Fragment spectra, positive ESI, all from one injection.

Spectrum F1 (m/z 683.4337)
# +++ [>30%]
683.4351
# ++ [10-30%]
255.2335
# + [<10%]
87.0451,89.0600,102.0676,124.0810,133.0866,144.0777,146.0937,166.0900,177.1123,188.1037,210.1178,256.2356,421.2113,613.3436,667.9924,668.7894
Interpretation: Ion formula probably C35H64NaO11+. It comes off at 329 s.
Annotated peaks: 87.0451 C4H7O2+; 89.0600 C4H9O2+; 133.0866 C6H13O3+; 177.1123 C8H17O4+; 255.2335 C16H31O2+; 683.4351 precursor
Candidates for C35H64O11 [M+Na]+, with the chance of each: CCCCCCCCCc1ccccc1OCCOCCOCCOCCOCCOCCOCCOCCOCCOCCO: 11%; CCCCCCCCCc1ccc(OCCOCCOCCOCCOCCOCCOCCOCCOCCOCCO)cc1: 9%; CCCCCCCCCc1cccc(OCCCOCCOCCOCCOCCOCCOCCOCCOCCOCO)c1: 4%; none of these: 76%

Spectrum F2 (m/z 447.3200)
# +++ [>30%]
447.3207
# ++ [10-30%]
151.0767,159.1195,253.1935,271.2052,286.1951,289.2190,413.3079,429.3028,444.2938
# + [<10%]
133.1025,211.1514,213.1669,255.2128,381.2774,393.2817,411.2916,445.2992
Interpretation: No confident match or formula. It comes off at 230 s.

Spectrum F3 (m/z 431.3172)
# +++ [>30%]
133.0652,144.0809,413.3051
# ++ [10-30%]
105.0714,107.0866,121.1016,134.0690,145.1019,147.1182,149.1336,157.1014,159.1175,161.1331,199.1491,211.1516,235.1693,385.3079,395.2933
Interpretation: Ion formula probably C27H43O4+. It comes off at 231 s.
Annotated peaks: 107.0866 C8H11+; 121.1016 C9H13+; 133.0652 C9H9O+; 145.1019 C11H13+; 147.1182 C11H15+; 149.1336 C11H17+; 157.1014 C12H13+; 159.1175 C12H15+; 161.1331 C12H17+; 199.1491 C15H19+; 235.1693 C15H23O2+; 385.3079 C26H41O2+ loss of CH2O2; 395.2933 C27H39O2+ loss of 2 H2O; 413.3051 C27H41O3+ loss of H2O

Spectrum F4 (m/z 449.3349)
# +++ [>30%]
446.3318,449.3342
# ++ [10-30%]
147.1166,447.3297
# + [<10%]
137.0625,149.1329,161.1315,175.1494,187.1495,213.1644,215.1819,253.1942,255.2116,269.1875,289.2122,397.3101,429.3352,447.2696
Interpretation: Low-mass fragments fit 149.1329 C11H17+, 147.1166 C11H15+. It comes off at 248 s.

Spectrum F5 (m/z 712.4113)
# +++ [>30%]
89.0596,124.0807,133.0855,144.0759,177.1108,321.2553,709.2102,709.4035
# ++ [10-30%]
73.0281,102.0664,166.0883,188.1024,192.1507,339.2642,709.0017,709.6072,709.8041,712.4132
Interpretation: Low-mass fragments fit 144.0759 C5H10N3O2+, 89.0596 C4H9O2+, 73.0281 C3H5O2+. Possible markers: 89.0596 (polyethylene glycol unit). It comes off at 271 s.

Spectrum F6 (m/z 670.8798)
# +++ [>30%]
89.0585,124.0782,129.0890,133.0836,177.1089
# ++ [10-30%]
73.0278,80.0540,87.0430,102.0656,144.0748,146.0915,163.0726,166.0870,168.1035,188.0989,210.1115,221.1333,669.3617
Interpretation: Low-mass fragments fit 146.0915 C5H12N3O2+, 89.0585 C4H9O2+, 87.0430 C4H7O2+, 73.0278 C3H5O2+. Possible markers: 89.0585 (polyethylene glycol unit). It comes off at 226 s.

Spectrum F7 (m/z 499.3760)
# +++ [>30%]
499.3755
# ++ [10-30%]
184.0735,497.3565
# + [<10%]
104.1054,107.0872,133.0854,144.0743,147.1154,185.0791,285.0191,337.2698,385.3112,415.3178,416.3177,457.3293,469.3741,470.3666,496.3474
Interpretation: Losses from the precursor: C3H6 to 457.3293. It comes off at 295 s.

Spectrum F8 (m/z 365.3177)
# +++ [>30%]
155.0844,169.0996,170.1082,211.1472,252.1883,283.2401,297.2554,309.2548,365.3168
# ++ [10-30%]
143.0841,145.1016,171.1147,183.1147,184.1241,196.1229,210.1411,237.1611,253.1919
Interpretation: Ion formula probably C27H41+. It comes off at 300 s.
Annotated peaks: 143.0841 C11H11+; 145.1016 C11H13+; 155.0844 C12H11+; 211.1472 C16H19+; 283.2401 C21H31+ loss of C6H10; 297.2554 C22H33+ loss of C5H8; 365.3168 precursor
Candidates, with the chance of each: Cc1cc2c(c3c1C(C(C)CCCC(C)C)CC3)CCC1CC(O)CCC21C as [M+H-H2O]+: 9%; Cc1c2c(cc3c1CCC1(C)C3CCC1C(C)CCCC(C)C)C=CCC2 as [M+H]+: 5%; none of these: 86%

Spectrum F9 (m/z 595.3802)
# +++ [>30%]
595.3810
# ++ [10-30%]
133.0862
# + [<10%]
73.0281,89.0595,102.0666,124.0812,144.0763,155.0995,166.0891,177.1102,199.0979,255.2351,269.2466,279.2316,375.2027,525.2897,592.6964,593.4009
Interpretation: Low-mass fragments fit 89.0595 C4H9O2+, 73.0281 C3H5O2+. Possible markers: 89.0595 (polyethylene glycol unit). It comes off at 331 s.

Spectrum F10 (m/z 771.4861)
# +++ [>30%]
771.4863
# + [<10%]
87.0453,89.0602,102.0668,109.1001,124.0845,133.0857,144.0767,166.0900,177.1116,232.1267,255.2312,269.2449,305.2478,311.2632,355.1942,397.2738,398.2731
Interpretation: Low-mass fragments fit 89.0602 C4H9O2+, 87.0453 C4H7O2+. Possible markers: 89.0602 (polyethylene glycol unit). It comes off at 328 s.

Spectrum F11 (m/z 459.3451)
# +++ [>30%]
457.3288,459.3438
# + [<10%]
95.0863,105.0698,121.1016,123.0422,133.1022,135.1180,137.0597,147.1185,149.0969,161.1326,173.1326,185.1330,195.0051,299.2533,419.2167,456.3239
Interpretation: Ion formula probably C29H47O4+. This spectrum alone may not be enough to confirm it. It comes off at 268 s.

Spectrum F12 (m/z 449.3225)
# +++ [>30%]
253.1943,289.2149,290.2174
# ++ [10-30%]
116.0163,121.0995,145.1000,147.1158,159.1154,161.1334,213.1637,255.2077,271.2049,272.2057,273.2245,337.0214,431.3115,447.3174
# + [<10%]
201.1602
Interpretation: The ion is C27H45O5+. This scan alone may not settle the call. It comes off at 261 s.

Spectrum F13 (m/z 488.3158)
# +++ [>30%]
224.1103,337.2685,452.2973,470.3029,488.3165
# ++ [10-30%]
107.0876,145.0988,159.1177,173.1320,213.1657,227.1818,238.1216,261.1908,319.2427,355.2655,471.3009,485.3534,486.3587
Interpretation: Losses from the precursor: H2O to 470.3029, 2 H2O to 452.2973. Low-mass fragments fit 159.1177 C12H15+. It comes off at 295 s.

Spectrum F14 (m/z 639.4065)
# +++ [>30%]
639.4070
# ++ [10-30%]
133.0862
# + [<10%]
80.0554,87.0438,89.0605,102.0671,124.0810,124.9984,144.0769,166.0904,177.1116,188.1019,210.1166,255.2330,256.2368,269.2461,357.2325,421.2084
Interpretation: [M+Na]+ of C33H60O10; best candidate, uncertain: Nonoxynol-9, CCCCCCCCCc1ccc(OCCOCCOCCOCCOCCOCCOCCOCCOCCO)cc1. It comes off at 330 s.
Annotated peaks: 87.0438 C4H7O2+; 89.0605 C4H9O2+; 133.0862 C6H13O3+; 177.1116 C8H17O4+; 255.2330 C16H31O2+; 269.2461 C17H33O2+; 421.2084 C19H33O10+; 639.4070 precursor

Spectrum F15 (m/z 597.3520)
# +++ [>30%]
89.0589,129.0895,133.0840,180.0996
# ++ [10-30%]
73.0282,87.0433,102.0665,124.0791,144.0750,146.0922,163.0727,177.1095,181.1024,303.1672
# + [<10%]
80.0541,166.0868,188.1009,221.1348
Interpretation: Low-mass fragments fit 89.0589 C4H9O2+, 87.0433 C4H7O2+, 73.0282 C3H5O2+. Possible markers: 89.0589 (polyethylene glycol unit). It comes off at 224 s.

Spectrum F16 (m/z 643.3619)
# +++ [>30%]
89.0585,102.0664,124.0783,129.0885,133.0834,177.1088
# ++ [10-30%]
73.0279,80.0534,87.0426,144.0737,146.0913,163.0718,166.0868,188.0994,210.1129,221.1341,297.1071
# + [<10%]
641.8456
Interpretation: Low-mass fragments fit 146.0913 C5H12N3O2+, 89.0585 C4H9O2+, 73.0279 C3H5O2+. Possible markers: 89.0585 (polyethylene glycol unit). It comes off at 226 s.

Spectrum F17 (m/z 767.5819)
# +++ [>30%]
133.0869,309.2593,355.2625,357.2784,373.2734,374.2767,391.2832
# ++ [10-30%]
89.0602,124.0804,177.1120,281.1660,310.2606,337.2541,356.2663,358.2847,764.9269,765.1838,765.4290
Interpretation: Ion formula probably C48H79O7+. Likely class: Steroids and steroid derivatives. It comes off at 237 s.
Annotated peaks: 309.2593 C23H33+; 337.2541 C24H33O+; 355.2625 C24H35O2+; 357.2784 C24H37O2+; 373.2734 C24H37O3+; 391.2832 C24H39O4+
Candidates for C48H78O7 [M+H]+, with the chance of each: CC(CCC(=O)OC1CCC2(C)C(C1)CC(O)C1C2CCC2(C)C(C(C)CCC(=O)O)CCC12)C1CCC2C3C(O)CC4CC(O)CCC4(C)C3CCC12C: 15%; none of these: 85%

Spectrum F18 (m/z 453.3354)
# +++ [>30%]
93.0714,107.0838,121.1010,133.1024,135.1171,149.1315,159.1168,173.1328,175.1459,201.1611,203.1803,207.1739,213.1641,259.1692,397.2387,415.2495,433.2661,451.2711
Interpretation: Ion formula probably C30H45O3+. It comes off at 317 s.

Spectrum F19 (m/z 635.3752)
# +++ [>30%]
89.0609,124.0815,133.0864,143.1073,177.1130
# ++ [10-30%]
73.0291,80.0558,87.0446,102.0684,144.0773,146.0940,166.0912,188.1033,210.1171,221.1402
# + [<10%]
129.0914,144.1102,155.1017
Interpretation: Ion formula probably C35H51N6O3S+. This spectrum alone may not be enough to confirm it. It comes off at 230 s.
Annotated peaks: 73.0291 C3H5O2+; 87.0446 C4H7O2+; 129.0914 C7H13O2+; 143.1073 C8H15O2+; 144.0773 C5H10N3O2+; 188.1033 C7H14N3O3+; 210.1171 C8H20NO3S+
Candidates for C35H50N6O3S [M+H]+, with the chance of each: CC(C)c1nc(CN(C)C(=O)NC(CCN2CCOCC2)C(=O)NC(CCC(N)Cc2ccccc2)Cc2ccccc2)cs1: 40%; none of these: 60%

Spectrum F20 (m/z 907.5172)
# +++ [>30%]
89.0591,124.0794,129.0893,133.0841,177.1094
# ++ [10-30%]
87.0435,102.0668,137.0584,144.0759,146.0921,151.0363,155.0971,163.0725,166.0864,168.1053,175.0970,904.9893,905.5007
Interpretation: Low-mass fragments fit 144.0759 C5H10N3O2+, 89.0591 C4H9O2+, 87.0435 C4H7O2+. Possible markers: 89.0591 (polyethylene glycol unit). It comes off at 224 s.

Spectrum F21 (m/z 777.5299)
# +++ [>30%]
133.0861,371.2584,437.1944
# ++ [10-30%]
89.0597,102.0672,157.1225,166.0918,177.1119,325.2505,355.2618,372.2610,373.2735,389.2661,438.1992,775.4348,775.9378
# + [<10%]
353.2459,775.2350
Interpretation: The ion is C48H73O8+. This scan alone may not settle the call. It comes off at 244 s.
Annotated peaks: 157.1225 C9H17O2+; 325.2505 C23H33O+; 353.2459 C24H33O2+; 355.2618 C24H35O2+; 371.2584 C24H35O3+; 373.2735 C24H37O3+; 389.2661 C24H37O4+; 437.1944 C26H29O6+

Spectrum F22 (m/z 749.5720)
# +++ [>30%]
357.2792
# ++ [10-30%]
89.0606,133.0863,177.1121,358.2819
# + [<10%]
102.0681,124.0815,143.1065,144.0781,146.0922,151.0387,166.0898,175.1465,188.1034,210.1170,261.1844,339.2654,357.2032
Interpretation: Ion formula probably C48H77O6+. It comes off at 235 s.
Annotated peaks: 143.1065 C8H15O2+; 151.0387 C8H7O3+; 261.1844 C17H25O2+; 339.2654 C24H35O+; 357.2032 C22H29O4+; 357.2792 C24H37O2+

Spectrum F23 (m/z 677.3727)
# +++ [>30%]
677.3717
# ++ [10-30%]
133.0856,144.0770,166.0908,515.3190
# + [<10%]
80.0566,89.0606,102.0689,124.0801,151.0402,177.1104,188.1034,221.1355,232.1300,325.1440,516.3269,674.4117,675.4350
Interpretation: Losses from the precursor: C6H10O5 to 515.3190. Low-mass fragments fit 89.0606 C4H9O2+. Possible markers: 89.0606 (polyethylene glycol unit). It comes off at 290 s.

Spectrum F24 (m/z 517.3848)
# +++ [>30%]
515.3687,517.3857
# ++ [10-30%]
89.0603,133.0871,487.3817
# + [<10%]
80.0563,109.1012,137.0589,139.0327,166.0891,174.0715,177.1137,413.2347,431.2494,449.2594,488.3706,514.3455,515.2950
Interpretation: Low-mass fragments fit 109.1012 C8H13+, 89.0603 C4H9O2+. Possible markers: 89.0603 (polyethylene glycol unit). It comes off at 255 s.

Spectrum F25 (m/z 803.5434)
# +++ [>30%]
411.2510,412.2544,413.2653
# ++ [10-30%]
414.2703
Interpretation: Ion formula probably C48H76NaO8+. This scan alone may not settle the call. It comes off at 242 s.

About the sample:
Sample: blank injection
